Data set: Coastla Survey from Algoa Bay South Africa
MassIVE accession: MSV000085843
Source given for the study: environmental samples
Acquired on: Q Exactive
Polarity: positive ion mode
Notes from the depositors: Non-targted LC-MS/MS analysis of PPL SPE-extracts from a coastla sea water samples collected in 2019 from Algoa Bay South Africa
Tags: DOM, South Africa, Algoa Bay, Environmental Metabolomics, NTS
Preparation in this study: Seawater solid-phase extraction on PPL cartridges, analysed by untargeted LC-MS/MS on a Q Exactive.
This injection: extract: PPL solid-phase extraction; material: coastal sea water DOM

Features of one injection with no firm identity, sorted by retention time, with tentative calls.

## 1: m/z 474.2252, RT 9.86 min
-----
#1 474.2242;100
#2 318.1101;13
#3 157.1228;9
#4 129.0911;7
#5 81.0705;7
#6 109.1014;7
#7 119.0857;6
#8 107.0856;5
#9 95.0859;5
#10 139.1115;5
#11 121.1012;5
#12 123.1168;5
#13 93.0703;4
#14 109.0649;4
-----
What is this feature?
Formula candidates: C22H37NO8P+, score 0.42. Small ions: 157.1228 C9H17O2+, 129.0911 C7H13O2+, 123.1168 C9H15+, 121.1012 C9H13+, 119.0857 C9H11+, 109.1014 C8H13+, 109.0649 C7H9O+, 107.0856 C8H11+, 95.0859 C7H11+, 93.0703 C7H9+, 81.0705 C6H9+.

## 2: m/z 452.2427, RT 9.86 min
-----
#1 146.0600;100 = C9H8NO+
#2 139.1117;52 = C9H15O+
#3 150.0773;43 = C5H12NO4+
#4 91.0547;21 = C7H7+
#5 311.2585;17
#6 278.1172;10 = C18H16NO2+
#7 260.1063;8
#8 109.1014;7 = C8H13+
#9 81.0705;7 = C6H9+
#10 119.0856;6 = C9H11+
#11 95.0858;6 = C7H11+
#12 127.1120;6 = C8H15O+
#13 121.1010;5 = C9H13+
#14 133.0650;5 = C9H9O+
-----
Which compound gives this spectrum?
Tentative composition C27H34NO5+.

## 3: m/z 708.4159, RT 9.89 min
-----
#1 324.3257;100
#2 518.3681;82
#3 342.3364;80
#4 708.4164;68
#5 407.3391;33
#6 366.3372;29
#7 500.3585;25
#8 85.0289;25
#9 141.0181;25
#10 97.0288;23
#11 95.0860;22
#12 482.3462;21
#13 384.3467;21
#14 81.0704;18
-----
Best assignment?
Formula candidates: C34H62NO14+, score 0.82. Under C34H62NO14+: fragments: 518.3681 C27H52NO8+, 500.3585 C27H50NO7+, 407.3391 C22H47O6+, 366.3372 C23H44NO2+, 342.3364 C21H44NO2+, 324.3257 C21H42NO+, 141.0181 C6H5O4+, 97.0288 C5H5O2+, 95.0860 C7H11+, 85.0289 C4H5O2+, 81.0704 C6H9+.

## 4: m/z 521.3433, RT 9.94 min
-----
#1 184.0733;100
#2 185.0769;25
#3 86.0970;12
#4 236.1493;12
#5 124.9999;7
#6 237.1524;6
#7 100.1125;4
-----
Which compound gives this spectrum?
Composition C26H51NO7P+; not identified further. The selected precursor is its M+1 isotope peak.

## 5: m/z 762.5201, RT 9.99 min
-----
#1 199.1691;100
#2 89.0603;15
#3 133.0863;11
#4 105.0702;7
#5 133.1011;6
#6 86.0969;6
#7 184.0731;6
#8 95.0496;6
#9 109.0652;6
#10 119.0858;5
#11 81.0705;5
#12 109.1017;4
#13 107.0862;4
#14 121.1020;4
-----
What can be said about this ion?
Small ions: 133.1011 C10H13+, 133.0863 C6H13O3+, 119.0858 C9H11+, 109.0652 C7H9O+, 105.0702 C8H9+, 95.0496 C6H7O+, 89.0603 C4H9O2+, 86.0969 C5H12N+, 81.0705 C6H9+. Possible markers: 89.0603 (polyethylene glycol unit).

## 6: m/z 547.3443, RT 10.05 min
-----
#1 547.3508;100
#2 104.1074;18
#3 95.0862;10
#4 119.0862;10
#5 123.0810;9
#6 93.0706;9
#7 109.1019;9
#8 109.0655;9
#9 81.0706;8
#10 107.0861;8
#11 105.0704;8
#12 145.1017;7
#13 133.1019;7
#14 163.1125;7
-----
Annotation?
Small ions: 163.1125 C11H15O+, 145.1017 C11H13+, 133.1019 C10H13+, 123.0810 C8H11O+, 119.0862 C9H11+, 109.1019 C8H13+, 109.0655 C7H9O+, 107.0861 C8H11+, 105.0704 C8H9+, 104.1074 C5H14NO+, 95.0862 C7H11+, 93.0706 C7H9+, 81.0706 C6H9+. Possible markers: 104.1074 (choline).

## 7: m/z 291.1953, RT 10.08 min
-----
#1 89.0602;100
#2 85.1017;69 = C6H13+
#3 273.1846;46 = C18H25O2+ (H2O lost)
#4 151.0965;45
#5 291.1953;35 = precursor
#6 119.0858;28 = C9H11+
#7 133.0860;21
#8 81.0705;21 = C6H9+
#9 131.0856;20 = C10H11+
#10 145.1011;20 = C11H13+
#11 227.1794;20 = C17H23+ (CH2O2 + H2O lost)
#12 157.1012;19 = C12H13+
#13 107.0858;19 = C8H11+
#14 147.0805;18 = C10H11O+
-----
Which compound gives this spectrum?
Ion C18H27O3+, likely [M+H]+ of C18H26O3; structure open.

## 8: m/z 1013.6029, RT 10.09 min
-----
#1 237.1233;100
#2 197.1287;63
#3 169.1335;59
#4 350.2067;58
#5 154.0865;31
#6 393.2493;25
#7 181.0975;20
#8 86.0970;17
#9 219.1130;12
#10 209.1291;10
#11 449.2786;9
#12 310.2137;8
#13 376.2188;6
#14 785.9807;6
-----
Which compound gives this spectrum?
Small ions: 154.0865 C8H12NO2+, 86.0970 C5H12N+. Possible markers: 86.0970 (leucine or isoleucine immonium).
